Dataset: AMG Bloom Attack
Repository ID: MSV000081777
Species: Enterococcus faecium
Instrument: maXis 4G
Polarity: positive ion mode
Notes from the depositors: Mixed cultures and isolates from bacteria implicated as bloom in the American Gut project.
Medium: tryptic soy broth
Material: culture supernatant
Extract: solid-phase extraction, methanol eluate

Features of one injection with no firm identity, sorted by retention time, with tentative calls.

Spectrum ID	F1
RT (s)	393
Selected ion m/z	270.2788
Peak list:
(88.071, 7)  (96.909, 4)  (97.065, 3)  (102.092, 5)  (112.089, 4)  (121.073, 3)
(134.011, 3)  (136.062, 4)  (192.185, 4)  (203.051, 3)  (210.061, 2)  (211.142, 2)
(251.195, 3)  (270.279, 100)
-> Ion formula probably C17H36NO+.

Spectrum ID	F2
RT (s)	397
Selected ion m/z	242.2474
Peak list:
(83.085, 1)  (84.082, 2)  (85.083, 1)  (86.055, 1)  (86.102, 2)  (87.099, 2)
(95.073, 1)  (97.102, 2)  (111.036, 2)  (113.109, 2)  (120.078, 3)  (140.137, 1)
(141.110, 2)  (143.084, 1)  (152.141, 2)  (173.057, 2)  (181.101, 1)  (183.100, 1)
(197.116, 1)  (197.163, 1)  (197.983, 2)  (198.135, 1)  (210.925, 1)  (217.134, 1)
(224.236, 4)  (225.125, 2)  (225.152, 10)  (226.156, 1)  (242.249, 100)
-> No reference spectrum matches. No confident formula. Precursor loses H2O to 224.236. Small ions: 83.085 C6H11+.

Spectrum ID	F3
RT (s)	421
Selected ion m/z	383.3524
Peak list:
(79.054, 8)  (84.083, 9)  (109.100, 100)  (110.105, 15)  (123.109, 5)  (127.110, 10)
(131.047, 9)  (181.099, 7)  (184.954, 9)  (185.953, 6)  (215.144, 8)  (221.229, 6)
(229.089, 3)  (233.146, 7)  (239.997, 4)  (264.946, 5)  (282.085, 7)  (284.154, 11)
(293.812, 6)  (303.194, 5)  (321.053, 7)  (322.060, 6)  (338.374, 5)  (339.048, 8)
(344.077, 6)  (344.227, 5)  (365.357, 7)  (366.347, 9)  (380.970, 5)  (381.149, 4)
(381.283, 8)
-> Ion formula probably C24H47O3+. (p = 0.69).
Assigned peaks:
  79.054: C6H7+
  109.100: C8H13+
  127.110: C8H15O+

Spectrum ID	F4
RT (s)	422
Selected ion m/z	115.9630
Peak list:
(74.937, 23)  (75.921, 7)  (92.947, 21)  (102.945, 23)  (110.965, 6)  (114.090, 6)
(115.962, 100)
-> Reads as inorganic or metal-containing ion. This scan alone may not settle the call. (p = 0.70)

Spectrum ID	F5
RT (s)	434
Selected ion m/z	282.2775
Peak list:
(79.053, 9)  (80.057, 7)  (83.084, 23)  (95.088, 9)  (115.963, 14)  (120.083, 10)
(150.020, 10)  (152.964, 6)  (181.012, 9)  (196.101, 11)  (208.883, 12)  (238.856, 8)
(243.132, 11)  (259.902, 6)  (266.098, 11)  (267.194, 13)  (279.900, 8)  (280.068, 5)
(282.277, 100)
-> Ion formula probably C18H36NO+. This scan alone may not settle the call.

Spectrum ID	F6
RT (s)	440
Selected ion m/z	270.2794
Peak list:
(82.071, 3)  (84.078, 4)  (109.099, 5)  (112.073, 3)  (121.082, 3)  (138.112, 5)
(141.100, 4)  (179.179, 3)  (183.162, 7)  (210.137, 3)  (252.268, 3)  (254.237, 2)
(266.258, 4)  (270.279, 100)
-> Ion formula probably C17H36NO+. This scan alone may not settle the call.

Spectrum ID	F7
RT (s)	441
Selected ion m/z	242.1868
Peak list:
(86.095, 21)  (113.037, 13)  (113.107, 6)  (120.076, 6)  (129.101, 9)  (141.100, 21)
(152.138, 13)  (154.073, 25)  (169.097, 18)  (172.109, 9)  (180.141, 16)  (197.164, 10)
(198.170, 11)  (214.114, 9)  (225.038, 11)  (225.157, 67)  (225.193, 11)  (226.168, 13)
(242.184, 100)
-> Ion formula probably C12H24N3O2+. This scan alone may not settle the call.

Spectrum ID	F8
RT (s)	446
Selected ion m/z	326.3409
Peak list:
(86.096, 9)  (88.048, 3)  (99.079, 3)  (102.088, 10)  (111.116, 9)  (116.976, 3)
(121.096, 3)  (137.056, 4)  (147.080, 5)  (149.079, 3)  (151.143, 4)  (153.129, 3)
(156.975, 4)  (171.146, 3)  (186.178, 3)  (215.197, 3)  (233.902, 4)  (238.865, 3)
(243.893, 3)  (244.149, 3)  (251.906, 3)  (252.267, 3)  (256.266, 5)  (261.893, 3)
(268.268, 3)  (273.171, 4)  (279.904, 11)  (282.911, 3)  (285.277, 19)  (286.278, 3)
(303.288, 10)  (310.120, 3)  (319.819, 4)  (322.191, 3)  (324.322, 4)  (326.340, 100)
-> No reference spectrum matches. No confident formula. Small ions: 121.096 C4H13N2O2+, 111.116 C8H15+, 86.096 C5H12N+.

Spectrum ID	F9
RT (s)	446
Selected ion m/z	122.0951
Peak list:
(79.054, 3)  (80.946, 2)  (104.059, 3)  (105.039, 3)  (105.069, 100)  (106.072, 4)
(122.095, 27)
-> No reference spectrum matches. No confident formula. Precursor loses NH3 to 105.069. Small ions: 105.069 C8H9+.

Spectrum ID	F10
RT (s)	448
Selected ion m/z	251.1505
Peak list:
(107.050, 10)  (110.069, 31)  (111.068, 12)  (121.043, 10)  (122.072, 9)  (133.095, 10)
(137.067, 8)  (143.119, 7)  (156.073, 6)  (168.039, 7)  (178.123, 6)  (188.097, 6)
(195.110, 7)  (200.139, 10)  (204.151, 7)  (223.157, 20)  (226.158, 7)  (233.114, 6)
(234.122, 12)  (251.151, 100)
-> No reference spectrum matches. No confident formula. Precursor loses NH3 to 234.122.

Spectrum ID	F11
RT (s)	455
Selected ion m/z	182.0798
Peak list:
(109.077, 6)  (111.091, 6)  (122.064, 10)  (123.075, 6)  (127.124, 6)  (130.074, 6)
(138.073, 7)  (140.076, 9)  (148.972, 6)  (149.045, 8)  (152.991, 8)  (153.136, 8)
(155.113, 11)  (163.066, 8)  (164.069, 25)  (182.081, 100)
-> Composition C9H12NO3+; not identified further. This scan alone may not settle the call.

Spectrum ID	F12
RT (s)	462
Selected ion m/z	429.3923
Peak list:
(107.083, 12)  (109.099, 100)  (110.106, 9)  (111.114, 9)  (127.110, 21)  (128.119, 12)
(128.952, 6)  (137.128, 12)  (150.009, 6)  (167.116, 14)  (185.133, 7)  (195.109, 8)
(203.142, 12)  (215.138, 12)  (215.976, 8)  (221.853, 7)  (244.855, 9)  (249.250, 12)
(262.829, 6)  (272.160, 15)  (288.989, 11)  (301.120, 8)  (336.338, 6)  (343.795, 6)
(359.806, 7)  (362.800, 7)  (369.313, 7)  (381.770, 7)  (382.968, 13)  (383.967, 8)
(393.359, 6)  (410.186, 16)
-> Ion formula probably C26H53O4+. This ion alone may not settle the call. Some main peaks are unassigned, so the spectrum may be mixed.

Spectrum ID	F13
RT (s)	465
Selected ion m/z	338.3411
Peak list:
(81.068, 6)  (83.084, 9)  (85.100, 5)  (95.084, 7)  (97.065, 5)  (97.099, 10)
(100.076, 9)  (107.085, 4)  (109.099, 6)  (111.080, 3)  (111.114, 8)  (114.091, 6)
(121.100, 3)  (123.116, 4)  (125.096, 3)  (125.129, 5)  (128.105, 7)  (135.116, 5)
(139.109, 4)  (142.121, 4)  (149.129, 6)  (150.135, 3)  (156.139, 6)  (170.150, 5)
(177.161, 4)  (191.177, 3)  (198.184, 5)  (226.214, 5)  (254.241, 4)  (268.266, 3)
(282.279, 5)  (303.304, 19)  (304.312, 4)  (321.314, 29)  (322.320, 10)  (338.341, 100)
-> Composition C22H44NO+; not identified further. This scan alone may not settle the call.

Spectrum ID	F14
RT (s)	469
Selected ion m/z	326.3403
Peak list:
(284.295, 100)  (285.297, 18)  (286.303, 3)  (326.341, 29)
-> Ion formula probably C21H44NO+. This scan alone may not settle the call.

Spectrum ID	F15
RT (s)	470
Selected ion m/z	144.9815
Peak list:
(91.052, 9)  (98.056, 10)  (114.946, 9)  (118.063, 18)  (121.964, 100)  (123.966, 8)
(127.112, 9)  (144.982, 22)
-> Ion formula probably C2H7ClO3P+. Some main peaks are unassigned, so the spectrum may be mixed.
